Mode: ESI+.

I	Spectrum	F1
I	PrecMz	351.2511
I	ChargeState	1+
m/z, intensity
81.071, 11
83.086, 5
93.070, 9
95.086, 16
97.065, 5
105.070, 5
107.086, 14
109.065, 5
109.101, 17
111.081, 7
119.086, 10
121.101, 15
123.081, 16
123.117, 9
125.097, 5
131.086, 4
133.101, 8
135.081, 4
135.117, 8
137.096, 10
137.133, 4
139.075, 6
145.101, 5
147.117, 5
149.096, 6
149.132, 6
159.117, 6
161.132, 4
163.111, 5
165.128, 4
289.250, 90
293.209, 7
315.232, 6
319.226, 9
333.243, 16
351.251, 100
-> Mass differences fit CH4O to 319.226. Fragments with one fitting formula: 159.117 C12H15+, 149.132 C11H17+, 149.096 C10H13O+, 147.117 C11H15+, 145.101 C11H13+, 139.075 C8H11O2+, 137.096 C9H13O+, 135.117 C10H15+, 133.101 C10H13+, 125.097 C8H13O+, 123.117 C9H15+, 123.081 C8H11O+, 121.101 C9H13+, 119.086 C9H11+, 111.081 C7H11O+, 109.101 C8H13+, 109.065 C7H9O+, 107.086 C8H11+, 105.070 C8H9+, 97.065 C6H9O+, 95.086 C7H11+, 93.070 C7H9+, 83.086 C6H11+. Retention time: 10.0 min.

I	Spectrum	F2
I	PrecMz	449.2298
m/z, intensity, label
81.071, 10, C6H9+
83.086, 9, C6H11+
89.060, 100, C4H9O2+
93.071, 5, C7H9+
95.050, 5, C6H7O+
95.086, 12, C7H11+
96.045, 6, 
97.066, 7, C6H9O+
101.097, 5, C6H13O+
105.070, 6, C8H9+
107.086, 8, C8H11+
109.065, 6, C7H9O+
109.102, 10, C8H13+
117.091, 9, C6H13O2+
119.086, 6, C9H11+
121.102, 9, C9H13+
123.080, 9, C8H11O+
123.118, 5, C9H15+
126.055, 7, 
131.107, 42, C7H15O2+
135.081, 5, C9H11O+
137.096, 6, C9H13O+
144.066, 27, 
145.069, 8, 
145.122, 39, C8H17O2+
147.117, 5, C11H15+
173.133, 5, C13H17+
175.016, 19, C6H8O4P+
175.133, 5, C9H19O3+
263.069, 7, C10H16O6P+
319.131, 25, C14H24O6P+
361.271, 20, 
365.289, 11, 
387.288, 9, 
413.309, 6, 
431.275, 16, 
-> Ion C21H38O8P+, likely [M+H]+ of C21H37O8P; structure open. Confidence 0.84. Retention time: 10.0 min.
Possible structures for C21H37O8P [M+H]+ (probability): 21% CCCCOCCOCCOP(=O)(OCCOCCOCCC)Oc1ccccc1 (in silico); 79% other

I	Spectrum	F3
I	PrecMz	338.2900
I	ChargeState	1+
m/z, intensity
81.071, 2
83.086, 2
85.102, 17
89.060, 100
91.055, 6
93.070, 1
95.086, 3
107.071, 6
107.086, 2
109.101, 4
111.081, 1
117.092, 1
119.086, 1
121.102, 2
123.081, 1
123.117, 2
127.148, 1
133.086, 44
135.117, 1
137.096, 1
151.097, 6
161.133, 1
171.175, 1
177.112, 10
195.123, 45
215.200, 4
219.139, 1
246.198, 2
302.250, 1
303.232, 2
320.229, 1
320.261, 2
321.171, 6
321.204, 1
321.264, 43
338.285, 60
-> Mass differences fit NH3 to 321.264. Fragments with one fitting formula: 151.097 C6H15O4+, 133.086 C6H13O3+, 107.071 C4H11O3+, 91.055 C7H7+, 89.060 C4H9O2+, 85.102 C6H13+. Possible markers: 133.086 (polyethylene glycol unit), 89.060 (polyethylene glycol unit). Retention time: 10.0 min.

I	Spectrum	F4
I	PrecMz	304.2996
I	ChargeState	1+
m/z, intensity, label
91.055, 47, C7H7+
212.237, 28, C14H30N+
304.300, 100, C21H38N+ (precursor)
-> [M]+ of C21H38N: Benzododecinium, CCCCCCCCCCCC[N+](C)(C)Cc1ccccc1, or an isomer much like it. Confidence 0.97. Retention time: 10.0 min.
Possible structures for C21H38N [M]+ (probability): 97% Benzododecinium, CCCCCCCCCCCC[N+](C)(C)Cc1ccccc1; 3% other

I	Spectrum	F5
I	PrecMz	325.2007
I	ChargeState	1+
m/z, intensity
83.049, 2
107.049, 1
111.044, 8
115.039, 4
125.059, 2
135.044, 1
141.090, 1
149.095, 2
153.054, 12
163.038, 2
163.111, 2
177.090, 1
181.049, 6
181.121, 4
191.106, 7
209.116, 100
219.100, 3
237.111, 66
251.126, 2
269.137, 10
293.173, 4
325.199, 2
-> Ion formula C18H29O5+; adduct and structure open. A better scan would help confirm this. Retention time: 10.1 min.

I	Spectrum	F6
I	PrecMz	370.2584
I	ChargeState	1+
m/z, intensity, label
81.070, 31, C6H9+
83.086, 18, C6H11+
93.070, 21, C7H9+
95.086, 49, C7H11+
97.065, 16, C6H9O+
105.070, 14, C8H9+
107.086, 33, C8H11+
109.065, 15, C7H9O+
109.101, 59, C8H13+
111.081, 14, C7H11O+
119.086, 19, C9H11+
121.101, 37, C9H13+
123.081, 31, C8H11O+
123.117, 28, C9H15+
124.086, 14, 
125.096, 22, C8H13O+
133.101, 18, C10H13+
135.117, 22, C10H15+
137.096, 24, C9H13O+
147.117, 19, C11H15+
149.133, 24, C11H17+
151.148, 30, C11H19+
209.117, 60, C12H17O3+
237.112, 100, 
269.138, 39, C14H21O5+
293.174, 25, C17H25O4+
307.263, 21, 
317.210, 15, C20H29O3+
317.247, 30, 
325.201, 38, C18H29O5+
329.207, 17, 
335.221, 15, 
335.258, 54, 
352.256, 22, 
352.299, 14, 
353.268, 43, 
-> Ion C20H36NO5+, likely [M+NH4]+ of C20H32O5; structure open. Confidence 0.87. Retention time: 10.1 min.

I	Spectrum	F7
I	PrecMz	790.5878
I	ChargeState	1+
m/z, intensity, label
81.071, 1, 
87.045, 3, 
97.065, 5, C6H9O+
99.081, 6, C6H11O+
101.097, 4, C6H13O+
115.076, 19, C6H11O2+
117.091, 100, C6H13O2+
157.122, 2, 
159.138, 2, 
173.118, 1, 
175.133, 38, C9H19O3+
233.175, 16, C12H25O4+
291.217, 3, 
447.348, 2, 
-> [M+NH4]+ of C39H80O14, probably CC(O)COC(C)COC(C)COC(C)COC(C)COC(C)COC(C)COC(C)COC(C)COC(C)COC(C)COC(C)COC(C)CO. Confidence 0.76. Retention time: 10.1 min.
Possible structures for C39H80O14 [M+NH4]+ (probability): 76% CC(O)COC(C)COC(C)COC(C)COC(C)COC(C)COC(C)COC(C)COC(C)COC(C)COC(C)COC(C)COC(C)CO; 24% other

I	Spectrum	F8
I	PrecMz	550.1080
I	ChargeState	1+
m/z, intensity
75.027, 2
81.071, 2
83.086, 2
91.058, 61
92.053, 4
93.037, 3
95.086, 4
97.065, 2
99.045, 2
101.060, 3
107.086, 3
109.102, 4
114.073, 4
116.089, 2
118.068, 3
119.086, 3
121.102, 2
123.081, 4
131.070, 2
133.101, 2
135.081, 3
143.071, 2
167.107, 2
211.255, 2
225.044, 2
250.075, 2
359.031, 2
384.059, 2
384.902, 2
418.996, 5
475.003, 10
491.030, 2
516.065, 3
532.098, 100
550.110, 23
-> Tentative formulas, best first: C17H28NO17S+ (score 0.25, explains 80%). Mass differences fit H2O to 532.098. Retention time: 10.1 min.

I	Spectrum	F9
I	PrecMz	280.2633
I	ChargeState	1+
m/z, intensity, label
79.055, 8, C6H7+
81.070, 52, C6H9+
83.086, 25, C6H11+
91.055, 10, C7H7+
93.070, 15, C7H9+
95.086, 55, C7H11+
97.065, 8, C6H9O+
97.102, 19, C7H13+
100.076, 9, C5H10NO+
105.070, 10, C8H9+
107.086, 13, C8H11+
109.101, 36, C8H13+
111.081, 6, C7H11O+
114.092, 9, C6H12NO+
119.086, 14, C9H11+
121.101, 16, C9H13+
123.117, 18, C9H15+
128.107, 5, C7H14NO+
133.101, 19, C10H13+
135.117, 12, C10H15+
137.096, 5, C9H13O+
137.132, 7, C10H17+
147.117, 14, C11H15+
149.023, 100, 
149.132, 10, C11H17+
150.027, 98, 
151.148, 5, C11H19+
161.132, 13, 
163.148, 8, C12H19+
165.164, 6, C12H21+
175.148, 8, 
179.179, 6, C13H23+
189.164, 5, 
245.226, 33, C18H29+
263.237, 27, C18H31O+
280.263, 19, C18H34NO+ (precursor)
-> Ion formula C18H34NO+; adduct and structure open. Class: Fatty Acyls. Confidence 0.97. Retention time: 10.1 min.

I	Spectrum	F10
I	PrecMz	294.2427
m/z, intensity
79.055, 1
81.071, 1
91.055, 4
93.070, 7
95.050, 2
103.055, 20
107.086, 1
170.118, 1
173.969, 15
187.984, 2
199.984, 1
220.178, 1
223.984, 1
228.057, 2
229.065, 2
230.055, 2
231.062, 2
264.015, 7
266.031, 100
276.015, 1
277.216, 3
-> Best ion formula, uncertain: C18H32NO2+. Retention time: 10.1 min.

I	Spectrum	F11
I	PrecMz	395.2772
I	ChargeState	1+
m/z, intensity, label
81.071, 12, C6H9+
83.086, 7, C6H11+
85.065, 5, C5H9O+
93.070, 7, C7H9+
95.086, 20, C7H11+
105.070, 5, C8H9+
107.086, 12, C8H11+
109.065, 6, C7H9O+
109.101, 22, C8H13+
111.081, 4, C7H11O+
111.117, 4, C8H15+
119.086, 7, C9H11+
121.101, 9, C9H13+
123.081, 14, C8H11O+
123.117, 13, C9H15+
125.096, 6, C8H13O+
133.101, 8, C10H13+
135.080, 4, C9H11O+
135.117, 9, C10H15+
137.096, 6, C9H13O+
137.133, 4, C10H17+
145.101, 6, C11H13+
147.116, 8, C11H15+
149.096, 4, C10H13O+
149.133, 6, C11H17+
151.112, 4, C10H15O+
151.149, 4, C11H19+
159.117, 4, C12H15+
161.133, 4, C12H17+
163.148, 6, C12H19+
232.076, 20, 
250.087, 4, 
349.274, 5, C22H37O3+
359.258, 8, C23H35O3+
377.268, 6, 
395.277, 100, C23H39O5+ (precursor)
-> Ion C23H39O5+, likely [M+H]+ of C23H38O5; structure open. Confidence 0.75. Retention time: 10.2 min.
Possible structures for C23H38O5 [M+H]+ (probability): 10% tylactone, CCC1CC(C)C(=O)C=CC(C)=CC(C)C(CC)OC(=O)CC(O)C(C)C1O; 90% other

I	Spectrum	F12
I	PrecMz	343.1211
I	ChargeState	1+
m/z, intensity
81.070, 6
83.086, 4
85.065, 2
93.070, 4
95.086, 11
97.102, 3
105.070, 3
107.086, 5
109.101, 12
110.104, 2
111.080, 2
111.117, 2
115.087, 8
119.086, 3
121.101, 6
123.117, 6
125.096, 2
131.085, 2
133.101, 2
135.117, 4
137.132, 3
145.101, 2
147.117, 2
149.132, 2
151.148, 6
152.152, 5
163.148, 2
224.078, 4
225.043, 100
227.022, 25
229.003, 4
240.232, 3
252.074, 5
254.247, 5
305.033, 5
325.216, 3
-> Reads as siloxane background ion. Confidence 0.95. Retention time: 10.2 min.

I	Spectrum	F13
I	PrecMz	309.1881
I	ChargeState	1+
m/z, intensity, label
79.055, 8, C6H7+
81.070, 27, C6H9+
83.086, 19, C6H11+
93.070, 13, C7H9+
95.086, 40, C7H11+
97.065, 15, C6H9O+
97.102, 12, C7H13+
98.985, 36, 
105.070, 8, C8H9+
107.086, 25, C8H11+
109.065, 7, C7H9O+
109.102, 42, C8H13+
111.081, 13, C7H11O+
111.117, 100, C8H15+
119.086, 13, C9H11+
121.101, 26, C9H13+
123.081, 12, C8H11O+
123.117, 20, C9H15+
125.096, 11, C8H13O+
133.101, 10, C10H13+
135.117, 16, C10H15+
137.096, 12, C9H13O+
137.132, 7, C10H17+
147.117, 9, C11H15+
149.132, 11, C11H17+
151.111, 10, C10H15O+
155.107, 7, C9H15O2+
161.132, 8, C12H17+
163.148, 10, C12H19+
165.091, 10, C10H13O2+
165.127, 7, C11H17O+
193.122, 7, C12H17O2+
249.185, 13, C16H25O2+
263.202, 8, 
291.195, 48, 
291.231, 18, 
-> Best ion formula, uncertain: C18H29O2S+. Another ion of the same compound would help confirm this. Confidence 0.82. Retention time: 10.2 min.

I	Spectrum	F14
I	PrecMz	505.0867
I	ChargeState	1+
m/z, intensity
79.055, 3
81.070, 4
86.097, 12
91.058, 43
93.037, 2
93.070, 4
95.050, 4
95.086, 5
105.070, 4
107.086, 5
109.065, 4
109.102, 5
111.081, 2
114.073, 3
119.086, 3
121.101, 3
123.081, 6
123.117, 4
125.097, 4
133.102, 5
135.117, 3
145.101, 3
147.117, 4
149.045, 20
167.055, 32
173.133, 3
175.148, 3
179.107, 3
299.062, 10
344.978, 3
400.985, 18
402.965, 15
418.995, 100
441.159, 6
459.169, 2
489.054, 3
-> Fragments with one fitting formula: 149.045 C5H9O5+, 123.081 C8H11O+, 107.086 C8H11+, 86.097 C5H12N+. Retention time: 10.2 min.

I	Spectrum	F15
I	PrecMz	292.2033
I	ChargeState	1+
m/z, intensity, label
83.086, 1, 
98.001, 35, 
180.078, 100, C6H15NO3P+
236.141, 14, C10H23NO3P+
292.204, 4, C14H31NO3P+ (precursor)
-> Ion C14H31NO3P+, likely [M+H]+ of C14H30NO3P; structure open. Confidence 0.88. Retention time: 10.2 min.
Possible structures for C14H30NO3P [M+H]+ (probability): 10% N-[bis[(2-methylpropan-2-yl)oxy]phosphoryl]cyclohexanamine, CC(C)(C)OP(=O)(NC1CCCCC1)OC(C)(C)C; 7% N-dibutoxyphosphorylcyclohexanamine, CCCCOP(=O)(NC1CCCCC1)OCCCC; 83% other

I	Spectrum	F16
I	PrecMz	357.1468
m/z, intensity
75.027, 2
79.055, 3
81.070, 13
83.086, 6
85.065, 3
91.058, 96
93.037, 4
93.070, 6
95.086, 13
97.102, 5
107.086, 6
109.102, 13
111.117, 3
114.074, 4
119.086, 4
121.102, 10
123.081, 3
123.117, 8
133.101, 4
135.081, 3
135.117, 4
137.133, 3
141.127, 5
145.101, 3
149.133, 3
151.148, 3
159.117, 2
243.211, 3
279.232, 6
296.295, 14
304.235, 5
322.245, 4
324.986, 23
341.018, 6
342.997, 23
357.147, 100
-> Tentative formulas, best first: C16H25N2O5S+ (score 0.10, explains 62%). Fragments with one fitting formula: 141.127 C9H17O+, 123.117 C9H15+, 121.102 C9H13+, 109.102 C8H13+, 107.086 C8H11+, 95.086 C7H11+, 93.070 C7H9+, 81.070 C6H9+. Retention time: 10.3 min.

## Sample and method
Source given for the study: environmental samples
Mass spectrometer: Q Exactive
Study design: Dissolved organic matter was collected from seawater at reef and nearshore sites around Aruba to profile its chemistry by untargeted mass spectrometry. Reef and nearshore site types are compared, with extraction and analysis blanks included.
Run details: method: C18 reverse phase, Q Exactive; material: seawater dissolved organic matter; setting: nearshore; depth (m): 12; extract: solid phase extraction (PPL), methanol elution
Project: DOM samples from Aruba 2019
Repository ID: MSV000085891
